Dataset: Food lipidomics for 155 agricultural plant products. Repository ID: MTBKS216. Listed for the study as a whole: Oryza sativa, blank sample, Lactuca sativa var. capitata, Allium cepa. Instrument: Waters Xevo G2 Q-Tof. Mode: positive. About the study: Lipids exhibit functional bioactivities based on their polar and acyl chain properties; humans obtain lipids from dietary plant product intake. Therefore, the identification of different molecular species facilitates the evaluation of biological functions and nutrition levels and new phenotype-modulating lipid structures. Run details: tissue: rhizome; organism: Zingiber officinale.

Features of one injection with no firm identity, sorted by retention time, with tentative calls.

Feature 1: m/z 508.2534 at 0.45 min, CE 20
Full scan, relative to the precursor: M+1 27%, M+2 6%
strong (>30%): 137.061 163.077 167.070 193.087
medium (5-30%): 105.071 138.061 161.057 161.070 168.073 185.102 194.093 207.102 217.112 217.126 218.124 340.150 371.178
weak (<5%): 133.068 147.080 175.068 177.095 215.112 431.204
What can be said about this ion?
Ion C26H38NO9+, likely [M+NH4]+ of C26H34O9; structure open. A better scan would help confirm this. Estimated probability 0.93.
Fragment ions: 105.071 C8H9+; 137.061 C8H9O2+; 163.077 C10H11O2+; 167.070 C9H11O3+; 193.087 C11H13O3+; 207.102 C12H15O3+
Possible structures for C26H34O9 [M+NH4]+ (probability): COc1cc(CCC(CC(CCc2cc(OC)c(O)c(OC)c2)OC(C)=O)OC(C)=O)ccc1O (0.49); not listed (0.51)

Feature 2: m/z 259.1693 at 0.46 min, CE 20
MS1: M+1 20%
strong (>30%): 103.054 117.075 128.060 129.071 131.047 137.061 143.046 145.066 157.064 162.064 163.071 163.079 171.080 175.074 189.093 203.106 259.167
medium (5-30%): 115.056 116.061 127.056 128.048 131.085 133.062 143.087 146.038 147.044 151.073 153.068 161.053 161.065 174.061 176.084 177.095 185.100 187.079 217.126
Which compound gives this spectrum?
The ion is C17H23O2+. A better scan would help confirm this. Some main peaks are unassigned, so the spectrum may be mixed.

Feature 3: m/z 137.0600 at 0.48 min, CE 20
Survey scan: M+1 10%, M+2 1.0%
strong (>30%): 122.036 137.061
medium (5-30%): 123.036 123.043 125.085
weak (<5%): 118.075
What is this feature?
Tentative composition C8H9O2+. Estimated probability 0.84.
Fragment ions: 123.043 C7H7O2+ loss of CH2; 137.061 C8H9O2+ precursor

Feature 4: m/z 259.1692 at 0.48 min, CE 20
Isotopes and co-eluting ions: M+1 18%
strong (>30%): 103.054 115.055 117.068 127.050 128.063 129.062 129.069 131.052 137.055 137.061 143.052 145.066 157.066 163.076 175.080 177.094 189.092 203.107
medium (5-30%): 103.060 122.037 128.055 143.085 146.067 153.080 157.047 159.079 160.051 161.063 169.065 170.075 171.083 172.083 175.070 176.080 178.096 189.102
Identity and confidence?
The ion is C17H23O2+. Some main peaks are unassigned, so the spectrum may be mixed.

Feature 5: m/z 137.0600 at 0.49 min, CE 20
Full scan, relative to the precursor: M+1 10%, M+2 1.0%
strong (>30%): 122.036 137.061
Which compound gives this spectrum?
Tentative composition C8H9O2+. A better scan would help confirm this. Estimated probability 0.82.

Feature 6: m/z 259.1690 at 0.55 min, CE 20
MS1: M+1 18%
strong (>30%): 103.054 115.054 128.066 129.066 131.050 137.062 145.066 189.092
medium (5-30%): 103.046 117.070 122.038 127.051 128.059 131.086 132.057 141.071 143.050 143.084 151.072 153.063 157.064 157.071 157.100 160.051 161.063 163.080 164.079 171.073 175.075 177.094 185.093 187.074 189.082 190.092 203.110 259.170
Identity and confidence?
The ion is C17H23O2+. Some main peaks are unassigned, so the spectrum may be mixed.

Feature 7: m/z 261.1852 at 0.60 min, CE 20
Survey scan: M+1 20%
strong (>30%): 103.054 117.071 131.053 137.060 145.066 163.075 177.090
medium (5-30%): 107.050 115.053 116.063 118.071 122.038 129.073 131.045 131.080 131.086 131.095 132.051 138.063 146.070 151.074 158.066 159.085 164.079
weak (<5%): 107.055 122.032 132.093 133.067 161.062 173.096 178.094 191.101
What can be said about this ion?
[M+H-H2O]+ of C17H26O3; best candidate, uncertain: Paradol, CCCCCCCC(=O)CCc1ccc(O)c(OC)c1. Estimated probability 0.63.
Fragment ions: 103.054 C8H7+ loss of C9H18O2; 107.050 C7H7O+ loss of C10H18O; 115.053 C9H7+ loss of C8H18O2; 117.071 C9H9+ loss of C8H16O2; 131.086 C10H11+ loss of C7H14O2; 137.060 C8H9O2+ loss of C9H16; 145.066 C10H9O+ loss of C7H16O; 163.075 C10H11O2+ loss of C7H14; 177.090 C11H13O2+ loss of C6H12
Possible structures for C17H26O3 [M+H-H2O]+ (probability): Paradol, CCCCCCCC(=O)CCc1ccc(O)c(OC)c1 (0.63); not listed (0.37)

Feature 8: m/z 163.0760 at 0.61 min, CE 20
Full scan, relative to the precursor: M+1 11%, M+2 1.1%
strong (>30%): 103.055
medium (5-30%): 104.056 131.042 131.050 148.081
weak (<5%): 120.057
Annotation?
Ion C10H11O2+, likely [M+H]+ of C10H10O2; structure open. A better scan would help confirm this. Estimated probability 0.73.
Fragment ions: 103.055 C8H7+ loss of C2H4O2; 131.050 C9H7O+ loss of CH4O
Possible structures for C10H10O2 [M+H]+ (probability): Methylcinnamate, COC(=O)C=Cc1ccccc1 (0.29); methyl 2-cyclohepta-2,4,6-trien-1-ylideneacetate, COC(=O)C=C1C=CC=CC=C1 (0.03); 2-Methoxy-4-allylidene-2,5-cyclohexadiene-1-one, C=CC=C1C=CC(=O)C(OC)=C1 (0.03); not listed (0.65)

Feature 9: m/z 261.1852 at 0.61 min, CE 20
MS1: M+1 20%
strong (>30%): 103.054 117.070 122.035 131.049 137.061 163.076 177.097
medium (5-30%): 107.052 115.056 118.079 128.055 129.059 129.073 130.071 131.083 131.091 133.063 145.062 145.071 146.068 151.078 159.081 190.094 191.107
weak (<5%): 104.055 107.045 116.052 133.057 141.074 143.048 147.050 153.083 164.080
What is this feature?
[M+H-H2O]+ of C17H26O3; best candidate, uncertain: Paradol, CCCCCCCC(=O)CCc1ccc(O)c(OC)c1. Estimated probability 0.60.
Fragment ions: 103.054 C8H7+ loss of C9H18O2; 117.070 C9H9+ loss of C8H16O2; 131.049 C9H7O+ loss of C8H18O; 137.061 C8H9O2+ loss of C9H16; 159.081 C11H11O+ loss of C6H14O; 163.076 C10H11O2+ loss of C7H14; 191.107 C12H15O2+ loss of C5H10
Possible structures for C17H26O3 [M+H-H2O]+ (probability): Paradol, CCCCCCCC(=O)CCc1ccc(O)c(OC)c1 (0.60); not listed (0.40)

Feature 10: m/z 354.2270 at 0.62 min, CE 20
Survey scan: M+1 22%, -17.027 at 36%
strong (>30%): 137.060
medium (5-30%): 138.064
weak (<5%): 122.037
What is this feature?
Tentative composition C19H32NO5+. Estimated probability 0.60.
Fragment ions: 137.060 C8H9O2+
Possible structures for C19H28O5 [M+NH4]+ (probability): [6]-Gingerol monoacetate, CCCCCC(CC(=O)CCc1ccc(O)c(OC)c1)OC(C)=O (0.21); CCCCCC(=O)C(CCO)C(=O)CCc1ccc(O)c(OC)c1 (0.03); not listed (0.76)

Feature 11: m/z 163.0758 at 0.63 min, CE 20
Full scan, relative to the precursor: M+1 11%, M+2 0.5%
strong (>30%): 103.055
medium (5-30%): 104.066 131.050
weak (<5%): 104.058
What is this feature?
Tentatively Coniferyl alcohol, COc1cc(C=CCO)ccc1O or a related isomer (C10H12O3, [M+H-H2O]+). Estimated probability 0.61.
Fragment ions: 103.055 C8H7+ loss of C2H4O2; 131.050 C9H7O+ loss of CH4O
Possible structures (probability): Methylcinnamate, COC(=O)C=Cc1ccccc1 as [M+H]+ (0.30); Coniferyl alcohol, COc1cc(C=CCO)ccc1O as [M+H-H2O]+ (0.12); not listed (0.58)

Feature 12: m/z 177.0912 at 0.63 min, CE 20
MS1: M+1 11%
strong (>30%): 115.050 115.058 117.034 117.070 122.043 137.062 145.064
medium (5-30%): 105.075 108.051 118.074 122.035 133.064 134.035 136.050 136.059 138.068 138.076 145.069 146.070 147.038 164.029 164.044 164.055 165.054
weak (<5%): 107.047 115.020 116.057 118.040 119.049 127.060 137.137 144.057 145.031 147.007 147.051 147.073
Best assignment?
Tentative composition C11H13O2+. May be an in-source fragment. Some main peaks are unassigned, so the spectrum may be mixed.

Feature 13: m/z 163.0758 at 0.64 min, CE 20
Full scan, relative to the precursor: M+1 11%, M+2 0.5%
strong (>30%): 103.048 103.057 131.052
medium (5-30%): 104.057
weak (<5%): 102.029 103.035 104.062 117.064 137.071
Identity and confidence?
The ion is C10H11O2+. A better scan would help confirm this. Some main peaks are unassigned, so the spectrum may be mixed.

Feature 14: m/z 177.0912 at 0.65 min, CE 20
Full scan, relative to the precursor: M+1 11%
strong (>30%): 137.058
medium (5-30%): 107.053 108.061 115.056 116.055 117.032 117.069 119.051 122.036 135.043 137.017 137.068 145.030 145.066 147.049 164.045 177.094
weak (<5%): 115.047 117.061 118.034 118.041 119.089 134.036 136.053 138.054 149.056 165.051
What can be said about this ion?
Tentative composition C11H13O2+. May be an in-source fragment. Estimated probability 0.83.
Fragment ions: 117.069 C9H9+ loss of C2H4O2; 135.043 C8H7O2+ loss of C3H6; 137.058 C8H9O2+ loss of C3H4; 145.066 C10H9O+ loss of CH4O

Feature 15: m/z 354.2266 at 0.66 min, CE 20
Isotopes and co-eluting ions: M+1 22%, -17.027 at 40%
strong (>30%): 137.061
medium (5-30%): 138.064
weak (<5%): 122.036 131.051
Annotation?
Tentative composition C19H32NO5+. Estimated probability 0.60.
Fragment ions: 137.061 C8H9O2+
Possible structures for C19H28O5 [M+NH4]+ (probability): [6]-Gingerol monoacetate, CCCCCC(CC(=O)CCc1ccc(O)c(OC)c1)OC(C)=O (0.21); CCCCCC(=O)C(CCO)C(=O)CCc1ccc(O)c(OC)c1 (0.03); not listed (0.76)

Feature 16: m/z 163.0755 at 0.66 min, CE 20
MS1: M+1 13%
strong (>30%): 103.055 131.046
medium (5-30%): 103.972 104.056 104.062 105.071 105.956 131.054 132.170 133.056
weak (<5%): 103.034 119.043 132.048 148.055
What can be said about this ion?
Ion C10H11O2+, likely [M+H]+ of C10H10O2; structure open. A better scan would help confirm this. Estimated probability 0.73.
Fragment ions: 103.055 C8H7+ loss of C2H4O2; 105.071 C8H9+ loss of C2H2O2
Possible structures for C10H10O2 [M+H]+ (probability): Methylcinnamate, COC(=O)C=Cc1ccccc1 (0.29); methyl 2-cyclohepta-2,4,6-trien-1-ylideneacetate, COC(=O)C=C1C=CC=CC=C1 (0.03); 2-Methoxy-4-allylidene-2,5-cyclohexadiene-1-one, C=CC=C1C=CC(=O)C(OC)=C1 (0.03); not listed (0.65)
